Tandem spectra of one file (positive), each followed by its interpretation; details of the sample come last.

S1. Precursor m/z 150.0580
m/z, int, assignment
80.050, 0.01, 
82.029, 0.01, 
84.042, 0.02, 
85.046, 0.02, 
86.994, 0.01, 
87.027, 0.02, C4H7S+ loss of CH5NO2
99.042, 0.01, 
102.054, 0.08, C4H8NO2+ loss of CH4S
104.053, 0.42, C4H10NS+ loss of CH2O2
105.056, 0.04, 
110.007, 0.02, 
114.126, 0.02, 
117.034, 0.01, 
122.060, 0.01, 
123.015, 0.01, 
125.081, 0.01, 
127.063, 0.01, 
128.019, 0.05, 
131.050, 0.01, 
132.065, 0.03, 
133.031, 0.42, C5H9O2S+ loss of NH3
134.015, 0.01, 
134.032, 0.01, 
134.058, 0.01, 
135.082, 0.01, 
145.032, 0.01, 
146.028, 0.04, 
150.058, 1.00, C5H12NO2S+ (precursor)
Likely Methionine, CSCCC(N)C(=O)O (C5H11NO2S, [M+H]+). A better scan would help confirm this. tR 18 s.
Possible structures for C5H11NO2S [M+H]+ (probability): Methionine, CSCCC(N)C(=O)O: 85%; something else: 15%

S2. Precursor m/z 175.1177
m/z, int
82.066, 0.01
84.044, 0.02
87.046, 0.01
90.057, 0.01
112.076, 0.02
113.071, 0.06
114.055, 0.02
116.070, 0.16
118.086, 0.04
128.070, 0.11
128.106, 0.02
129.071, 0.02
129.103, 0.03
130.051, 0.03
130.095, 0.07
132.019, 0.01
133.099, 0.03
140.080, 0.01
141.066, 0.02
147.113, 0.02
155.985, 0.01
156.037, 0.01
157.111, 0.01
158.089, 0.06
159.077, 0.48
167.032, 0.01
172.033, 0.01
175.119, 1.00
Low-mass fragments fit 129.103 C6H13N2O+, 118.086 C5H12NO2+, 116.070 C5H10NO2+, 113.071 C5H9N2O+. tR 20 s.

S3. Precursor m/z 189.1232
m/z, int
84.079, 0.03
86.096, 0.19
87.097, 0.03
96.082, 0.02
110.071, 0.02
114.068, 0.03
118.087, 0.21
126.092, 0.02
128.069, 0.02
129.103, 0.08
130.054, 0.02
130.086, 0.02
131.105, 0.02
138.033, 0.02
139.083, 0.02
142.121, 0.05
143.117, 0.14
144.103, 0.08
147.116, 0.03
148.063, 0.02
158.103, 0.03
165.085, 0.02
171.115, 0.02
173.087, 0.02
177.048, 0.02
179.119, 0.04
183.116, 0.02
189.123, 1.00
C8H17N2O3+; most likely C8H16N2O3 as [M+H]+. No structure assigned. tR 20 s.

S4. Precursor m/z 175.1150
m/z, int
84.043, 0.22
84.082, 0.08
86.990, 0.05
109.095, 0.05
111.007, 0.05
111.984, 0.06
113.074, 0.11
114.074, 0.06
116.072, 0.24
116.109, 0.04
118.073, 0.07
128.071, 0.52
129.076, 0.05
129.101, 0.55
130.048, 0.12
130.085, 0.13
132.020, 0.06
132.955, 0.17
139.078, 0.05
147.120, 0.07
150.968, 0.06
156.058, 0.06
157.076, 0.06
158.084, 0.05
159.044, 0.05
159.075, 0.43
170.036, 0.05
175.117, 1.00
Precursor loses CO to 147.120. tR 24 s.

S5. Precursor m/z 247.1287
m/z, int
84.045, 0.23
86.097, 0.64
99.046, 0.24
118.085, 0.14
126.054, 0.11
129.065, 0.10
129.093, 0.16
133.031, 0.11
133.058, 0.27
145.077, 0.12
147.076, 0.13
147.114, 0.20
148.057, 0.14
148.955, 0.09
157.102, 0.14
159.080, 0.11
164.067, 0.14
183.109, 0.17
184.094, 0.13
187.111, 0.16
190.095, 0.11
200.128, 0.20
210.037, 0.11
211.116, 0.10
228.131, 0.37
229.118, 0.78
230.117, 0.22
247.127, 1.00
Best ion formula, uncertain: C10H19N2O5+. tR 25 s.

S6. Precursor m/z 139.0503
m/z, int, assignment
93.043, 0.02, 
96.066, 0.02, 
98.031, 0.03, 
111.035, 0.04, 
112.040, 0.03, 
120.027, 0.02, 
121.040, 0.27, C6H5N2O+ loss of H2O
123.025, 0.02, 
134.998, 0.02, 
137.046, 0.05, 
139.050, 1.00, 
C6H7N2O2+; most likely C6H6N2O2 as [M+H]+. No structure assigned. A better scan would help confirm this. tR 26 s.
Possible structures for C6H6N2O2 [M+H]+ (probability): 6-aminonicotinic acid, Nc1ccc(C(=O)O)cn1: 17%; 2-aminonicotinic acid, Nc1ncccc1C(=O)O: 7%; 4-aminonicotinic acid, Nc1ccncc1C(=O)O: 7%; N-hydroxy-4-pyridinecarboxamide, O=C(NO)c1ccncc1: 6%; something else: 63%

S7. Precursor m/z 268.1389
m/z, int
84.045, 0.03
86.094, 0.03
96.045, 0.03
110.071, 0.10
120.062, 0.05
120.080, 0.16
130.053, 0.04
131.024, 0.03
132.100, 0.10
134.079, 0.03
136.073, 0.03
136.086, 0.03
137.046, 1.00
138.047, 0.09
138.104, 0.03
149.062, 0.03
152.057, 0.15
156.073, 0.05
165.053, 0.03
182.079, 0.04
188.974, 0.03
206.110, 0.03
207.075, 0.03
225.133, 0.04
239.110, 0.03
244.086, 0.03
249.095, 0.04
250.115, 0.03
Low-mass fragments fit 137.046 C5H5N4O+, 110.071 C5H8N3+. tR 26 s.

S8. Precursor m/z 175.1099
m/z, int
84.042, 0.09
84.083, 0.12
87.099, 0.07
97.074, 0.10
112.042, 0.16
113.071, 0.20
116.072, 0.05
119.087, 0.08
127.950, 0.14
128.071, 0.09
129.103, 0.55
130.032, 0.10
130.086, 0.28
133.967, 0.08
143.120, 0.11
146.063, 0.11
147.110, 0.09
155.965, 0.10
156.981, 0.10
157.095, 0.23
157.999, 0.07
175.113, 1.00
Low-mass fragments fit 129.103 C6H13N2O+, 128.071 C6H10NO2+, 113.071 C5H9N2O+. tR 29 s.

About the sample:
Organism: Mus musculus
Acquired on: Bruker impact HD (Q-TOF)
Preparation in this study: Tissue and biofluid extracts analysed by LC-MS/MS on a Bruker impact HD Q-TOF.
Treatment: saline (vehicle control)
Time: embryonic day 17.5
Title: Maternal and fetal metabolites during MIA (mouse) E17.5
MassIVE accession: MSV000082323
